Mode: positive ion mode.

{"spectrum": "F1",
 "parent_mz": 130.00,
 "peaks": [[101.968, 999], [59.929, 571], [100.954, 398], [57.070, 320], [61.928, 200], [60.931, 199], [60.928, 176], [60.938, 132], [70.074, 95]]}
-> Reads as inorganic or metal-containing ion. A better scan would help confirm this. (p = 0.78). Elutes at 17.3 min.

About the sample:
Sample origin: Mus musculus
Acquired on: ABI Sciex 5600 TripleTOF
Preparation in this study: Serum extracted with 4 volumes cold methanol with deuterated internal standards, dried, redissolved in 10% acetonitrile; reversed-phase UPLC BEH C18, ABI Sciex 5600 TripleTOF.
Genotype: wild type
Treatment: untreated control
Material: serum
Sample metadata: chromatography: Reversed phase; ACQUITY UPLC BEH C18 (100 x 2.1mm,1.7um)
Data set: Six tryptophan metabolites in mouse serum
